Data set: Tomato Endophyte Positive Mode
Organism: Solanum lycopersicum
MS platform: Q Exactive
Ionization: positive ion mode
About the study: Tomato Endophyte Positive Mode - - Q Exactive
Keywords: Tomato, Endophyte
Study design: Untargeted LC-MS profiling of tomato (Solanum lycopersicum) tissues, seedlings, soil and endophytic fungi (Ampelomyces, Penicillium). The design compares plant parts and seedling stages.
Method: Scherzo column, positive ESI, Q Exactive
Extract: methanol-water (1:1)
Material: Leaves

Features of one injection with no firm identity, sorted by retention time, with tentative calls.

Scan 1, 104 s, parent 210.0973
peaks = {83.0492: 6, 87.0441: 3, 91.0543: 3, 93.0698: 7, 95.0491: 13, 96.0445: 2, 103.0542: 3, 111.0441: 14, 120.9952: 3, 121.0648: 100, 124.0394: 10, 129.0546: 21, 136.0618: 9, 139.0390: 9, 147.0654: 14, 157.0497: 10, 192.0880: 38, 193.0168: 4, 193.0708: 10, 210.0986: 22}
Ion formula C7H16NO6+; adduct and structure open. A better scan would help confirm this.

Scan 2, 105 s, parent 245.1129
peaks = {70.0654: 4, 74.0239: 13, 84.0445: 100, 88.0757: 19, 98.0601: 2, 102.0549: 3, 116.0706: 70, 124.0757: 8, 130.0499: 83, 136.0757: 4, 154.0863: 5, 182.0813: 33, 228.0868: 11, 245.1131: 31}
Ion C10H17N2O5+, likely [M+H]+ of C10H16N2O5; structure open. Likely class: Carboxylic acids and derivatives. Estimated probability 0.72.
Peaks:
245.1131: C10H17N2O5+ precursor
228.0868: C10H14NO5+
182.0813: C9H12NO3+
154.0863: C8H12NO2+
130.0499: C5H8NO3+
124.0757: C7H10NO+
116.0706: C5H10NO2+
88.0757: C4H10NO+
84.0445: C4H6NO+
74.0239: C2H4NO2+

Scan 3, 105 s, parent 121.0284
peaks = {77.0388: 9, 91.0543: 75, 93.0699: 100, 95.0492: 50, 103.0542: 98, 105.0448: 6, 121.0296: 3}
Ion formula C7H5O2+; adduct and structure open. Some main peaks are unassigned, so the spectrum may be mixed.

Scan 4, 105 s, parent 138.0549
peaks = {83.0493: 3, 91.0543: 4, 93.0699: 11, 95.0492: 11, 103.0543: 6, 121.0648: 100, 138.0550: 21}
Ion formula C7H8NO2+; adduct and structure open. Some main peaks are unassigned, so the spectrum may be mixed.

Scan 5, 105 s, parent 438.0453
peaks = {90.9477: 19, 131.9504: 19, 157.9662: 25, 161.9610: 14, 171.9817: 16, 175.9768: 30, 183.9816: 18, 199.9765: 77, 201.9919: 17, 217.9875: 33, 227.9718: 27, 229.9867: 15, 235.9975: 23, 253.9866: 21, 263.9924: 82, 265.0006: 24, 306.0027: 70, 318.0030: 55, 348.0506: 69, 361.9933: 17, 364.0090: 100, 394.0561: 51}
Probably not a sample metabolite as such: iron adduct ion, FeC14H22O12+. Estimated probability 0.84.

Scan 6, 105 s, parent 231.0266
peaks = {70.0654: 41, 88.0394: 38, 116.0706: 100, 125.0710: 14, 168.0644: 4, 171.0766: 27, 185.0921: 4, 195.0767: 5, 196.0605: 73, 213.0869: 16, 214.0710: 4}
Low-mass fragments fit 88.0394 C3H6NO2+, 70.0654 C4H8N+. Commonly read as 70.0654 (proline immonium), though other structures fit. No formula scored well. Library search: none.

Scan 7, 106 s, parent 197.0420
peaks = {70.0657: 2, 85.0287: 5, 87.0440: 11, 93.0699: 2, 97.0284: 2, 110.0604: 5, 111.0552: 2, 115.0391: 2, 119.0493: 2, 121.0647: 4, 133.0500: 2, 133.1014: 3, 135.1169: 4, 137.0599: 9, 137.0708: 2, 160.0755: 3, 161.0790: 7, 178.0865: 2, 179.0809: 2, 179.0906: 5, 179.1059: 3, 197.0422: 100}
Low-mass fragments fit 115.0391 C5H7O3+, 97.0284 C5H5O2+, 87.0440 C4H7O2+, 85.0287 C4H5O2+. No formula scored well. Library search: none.

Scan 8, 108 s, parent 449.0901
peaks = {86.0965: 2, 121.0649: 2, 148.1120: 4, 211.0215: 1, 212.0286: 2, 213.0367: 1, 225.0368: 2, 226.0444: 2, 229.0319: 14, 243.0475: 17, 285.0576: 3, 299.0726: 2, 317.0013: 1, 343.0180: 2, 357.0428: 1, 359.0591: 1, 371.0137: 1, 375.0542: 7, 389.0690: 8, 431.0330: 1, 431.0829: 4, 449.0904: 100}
Mass differences fit C2H4O2 to 389.0690. Low-mass fragments fit 148.1120 C10H14N+, 121.0649 C8H9O+, 86.0965 C5H12N+. No formula scored well. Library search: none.

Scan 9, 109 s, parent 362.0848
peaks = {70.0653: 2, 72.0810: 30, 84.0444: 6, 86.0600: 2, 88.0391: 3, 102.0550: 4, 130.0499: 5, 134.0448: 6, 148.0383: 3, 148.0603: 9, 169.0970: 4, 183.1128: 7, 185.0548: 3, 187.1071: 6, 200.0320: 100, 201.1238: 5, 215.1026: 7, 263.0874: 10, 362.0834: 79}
Mass differences fit C6H10O5 to 200.0320. Low-mass fragments fit 84.0444 C4H6NO+, 72.0810 C4H10N+. No formula scored well. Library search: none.

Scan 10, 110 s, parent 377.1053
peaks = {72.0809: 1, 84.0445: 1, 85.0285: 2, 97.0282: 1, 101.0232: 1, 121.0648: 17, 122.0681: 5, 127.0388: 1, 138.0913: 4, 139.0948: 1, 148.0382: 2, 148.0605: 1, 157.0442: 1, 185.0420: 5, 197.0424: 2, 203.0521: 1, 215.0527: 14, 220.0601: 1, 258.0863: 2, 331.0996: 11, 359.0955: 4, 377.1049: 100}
Ion C13H22NaO11+, likely [M+Na]+ of C13H22O11; structure open. A better scan would help confirm this. Estimated probability 0.90.
Peaks:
377.1049: C13H22NaO11+ precursor
359.0955: C13H20NaO10+
331.0996: C12H20NaO9+
215.0527: C7H12NaO6+
203.0521: C6H12NaO6+
197.0424: C7H10NaO5+
185.0420: C6H10NaO5+
121.0648: C8H9O+
101.0232: C4H5O3+
97.0282: C5H5O2+
85.0285: C4H5O2+

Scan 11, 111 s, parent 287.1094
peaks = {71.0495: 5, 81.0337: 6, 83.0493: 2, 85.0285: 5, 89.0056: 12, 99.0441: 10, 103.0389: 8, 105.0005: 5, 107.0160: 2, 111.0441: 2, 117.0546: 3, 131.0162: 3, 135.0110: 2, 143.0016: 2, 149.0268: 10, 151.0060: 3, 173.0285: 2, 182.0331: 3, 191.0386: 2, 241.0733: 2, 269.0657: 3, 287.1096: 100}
Low-mass fragments fit 117.0546 C5H9O3+, 111.0441 C6H7O2+, 103.0389 C4H7O3+, 99.0441 C5H7O2+, 85.0285 C4H5O2+, 83.0493 C5H7O+, 81.0337 C5H5O+, 71.0495 C4H7O+. No formula scored well. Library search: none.

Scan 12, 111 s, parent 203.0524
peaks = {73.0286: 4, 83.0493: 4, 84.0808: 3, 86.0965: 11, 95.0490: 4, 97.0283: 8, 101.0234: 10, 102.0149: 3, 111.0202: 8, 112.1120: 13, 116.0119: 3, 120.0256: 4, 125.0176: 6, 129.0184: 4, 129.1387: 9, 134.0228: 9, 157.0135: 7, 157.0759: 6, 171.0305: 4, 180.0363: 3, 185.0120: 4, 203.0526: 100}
Low-mass fragments fit 157.0759 C10H9N2+, 157.0135 C6H5O5+, 129.0184 C5H5O4+, 73.0286 C3H5O2+. No formula scored well. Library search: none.

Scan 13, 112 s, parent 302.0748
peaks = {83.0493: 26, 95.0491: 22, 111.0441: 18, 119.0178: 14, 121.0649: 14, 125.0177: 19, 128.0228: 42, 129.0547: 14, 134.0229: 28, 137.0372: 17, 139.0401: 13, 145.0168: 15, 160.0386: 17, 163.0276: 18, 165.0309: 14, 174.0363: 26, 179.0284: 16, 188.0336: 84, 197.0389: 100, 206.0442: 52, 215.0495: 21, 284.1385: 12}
Low-mass fragments fit 129.0547 C6H9O3+, 121.0649 C8H9O+, 111.0441 C6H7O2+, 95.0491 C6H7O+, 83.0493 C5H7O+. No formula scored well. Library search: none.

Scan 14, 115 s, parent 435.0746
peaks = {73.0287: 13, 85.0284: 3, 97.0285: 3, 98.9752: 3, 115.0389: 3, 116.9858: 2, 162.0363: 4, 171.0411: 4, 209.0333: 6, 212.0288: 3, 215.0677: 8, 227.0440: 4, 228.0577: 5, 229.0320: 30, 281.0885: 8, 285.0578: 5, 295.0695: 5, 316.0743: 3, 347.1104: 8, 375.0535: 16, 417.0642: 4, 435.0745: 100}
Ion formula probably C14H20NaO14+. A better scan would help confirm this. Estimated probability 0.79.
Peaks:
435.0745: C14H20NaO14+ precursor
417.0642: C14H18NaO13+
375.0535: C12H16NaO12+
285.0578: C10H14NaO8+
229.0320: C7H10NaO7+
215.0677: C11H12NaO3+
171.0411: C9H8NaO2+
115.0389: C5H7O3+
97.0285: C5H5O2+
85.0284: C4H5O2+
73.0287: C3H5O2+

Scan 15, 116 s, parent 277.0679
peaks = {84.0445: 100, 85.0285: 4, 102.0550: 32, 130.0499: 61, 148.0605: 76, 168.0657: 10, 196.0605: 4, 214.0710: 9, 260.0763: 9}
Ion formula C9H18KO7+; adduct and structure open. This ion alone may not settle the call. Some main peaks are unassigned, so the spectrum may be mixed.

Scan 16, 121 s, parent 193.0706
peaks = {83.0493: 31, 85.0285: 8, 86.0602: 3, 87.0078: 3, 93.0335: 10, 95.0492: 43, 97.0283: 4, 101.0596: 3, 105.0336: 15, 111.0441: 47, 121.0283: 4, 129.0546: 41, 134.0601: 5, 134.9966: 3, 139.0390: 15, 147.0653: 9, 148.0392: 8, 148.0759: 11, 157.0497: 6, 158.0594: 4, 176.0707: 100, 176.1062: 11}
Tentatively Quinic acid, O=C(O)C1(O)CC(O)C(O)C(O)C1 (C7H12O6, [M+H]+). Estimated probability 0.51.
Candidates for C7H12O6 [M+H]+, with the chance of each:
Quinic acid, O=C(O)C1(O)CC(O)C(O)C(O)C1: 0.51
1,2,4,5-tetrahydroxycyclohexane-1-carboxylic acid, O=C(O)C1(O)CC(O)C(O)CC1O: 0.03
none of these: 0.46
Peaks:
157.0497: C7H9O4+
147.0653: C6H11O4+
139.0390: C7H7O3+
129.0546: C6H9O3+
121.0283: C7H5O2+
111.0441: C6H7O2+
95.0492: C6H7O+
93.0335: C6H5O+
85.0285: C4H5O2+
83.0493: C5H7O+

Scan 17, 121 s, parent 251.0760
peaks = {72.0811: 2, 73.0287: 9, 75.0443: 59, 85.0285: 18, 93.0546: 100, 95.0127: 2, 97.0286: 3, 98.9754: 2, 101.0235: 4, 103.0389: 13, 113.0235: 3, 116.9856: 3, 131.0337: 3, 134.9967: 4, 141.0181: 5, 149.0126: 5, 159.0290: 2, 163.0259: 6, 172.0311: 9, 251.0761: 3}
Ion formula probably C9H15O8+. Estimated probability 0.76.
Candidates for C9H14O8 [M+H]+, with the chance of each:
O=C1OC(C(O)CO)C(OCC(O)CO)=C1O: 0.19
O=C1OC(C(O)CO)C(O)=C1OCC(O)CO: 0.12
O=C1OC(C(CO)OCC(O)CO)C(O)=C1O: 0.05
none of these: 0.64
Peaks:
251.0761: C9H15O8+ precursor
141.0181: C6H5O4+
103.0389: C4H7O3+
93.0546: C3H9O3+
85.0285: C4H5O2+
75.0443: C3H7O2+
73.0287: C3H5O2+

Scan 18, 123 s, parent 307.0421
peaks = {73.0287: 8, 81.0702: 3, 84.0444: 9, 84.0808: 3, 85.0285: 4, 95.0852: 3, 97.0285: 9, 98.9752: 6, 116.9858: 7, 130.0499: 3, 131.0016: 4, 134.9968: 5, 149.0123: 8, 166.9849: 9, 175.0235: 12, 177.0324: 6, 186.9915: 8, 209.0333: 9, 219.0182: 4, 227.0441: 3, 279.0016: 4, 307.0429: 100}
Low-mass fragments fit 130.0499 C5H8NO3+, 97.0285 C5H5O2+, 95.0852 C7H11+, 85.0285 C4H5O2+, 84.0808 C5H10N+, 84.0444 C4H6NO+, 81.0702 C6H9+, 73.0287 C3H5O2+. Commonly read as 84.0808 (lysine or pipecolate immonium), 84.0444 (glutamate or glutamine fragment), though other structures fit. No formula scored well. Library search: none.

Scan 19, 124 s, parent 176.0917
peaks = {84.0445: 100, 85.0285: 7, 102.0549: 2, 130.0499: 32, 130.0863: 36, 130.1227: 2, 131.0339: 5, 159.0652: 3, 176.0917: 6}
Likely Poly(gamma-ethyl L-glutamate), CCOC(=O)CCC(N)C(=O)O (C7H13NO4, [M+H]+). Likely class: Carboxylic acids and derivatives. Estimated probability 0.77.
Candidates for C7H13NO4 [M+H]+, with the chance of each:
Poly(gamma-ethyl L-glutamate), CCOC(=O)CCC(N)C(=O)O: 0.77
none of these: 0.23
Peaks:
176.0917: C7H14NO4+ precursor
131.0339: C5H7O4+
130.0863: C6H12NO2+
130.0499: C5H8NO3+
85.0285: C4H5O2+
84.0445: C4H6NO+

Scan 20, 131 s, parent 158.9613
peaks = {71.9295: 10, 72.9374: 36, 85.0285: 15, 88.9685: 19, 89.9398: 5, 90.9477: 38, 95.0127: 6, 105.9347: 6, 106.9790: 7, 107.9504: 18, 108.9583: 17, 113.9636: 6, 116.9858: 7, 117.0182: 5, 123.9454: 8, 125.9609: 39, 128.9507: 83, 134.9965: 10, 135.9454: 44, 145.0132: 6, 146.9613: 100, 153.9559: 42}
Reads as inorganic or metal-containing ion. Estimated probability 0.80.

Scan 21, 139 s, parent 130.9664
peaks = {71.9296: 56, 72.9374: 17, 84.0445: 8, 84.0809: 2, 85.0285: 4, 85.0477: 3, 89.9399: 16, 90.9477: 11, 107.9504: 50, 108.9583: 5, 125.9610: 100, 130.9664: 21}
Reads as inorganic or metal-containing ion. Estimated probability 0.80.

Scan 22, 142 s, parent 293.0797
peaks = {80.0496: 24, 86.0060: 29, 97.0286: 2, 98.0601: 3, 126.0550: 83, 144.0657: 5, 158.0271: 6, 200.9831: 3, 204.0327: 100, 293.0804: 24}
Ion C10H17N2O6S+, likely [M+H]+ of C10H16N2O6S; structure open. Likely class: Carboxylic acids and derivatives. Estimated probability 0.79.
Candidates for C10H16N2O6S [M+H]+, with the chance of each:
NC(CSC1CC(C(=O)O)NC(C(=O)O)C1)C(=O)O (in silico): 0.16
NC(CSC1CC(C(=O)O)NCC1C(=O)O)C(=O)O (in silico): 0.04
none of these: 0.80
Peaks:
293.0804: C10H17N2O6S+ precursor
204.0327: C7H10NO4S+
158.0271: C6H8NO2S+
144.0657: C6H10NO3+
126.0550: C6H8NO2+
86.0060: C3H4NS+
80.0496: C5H6N+
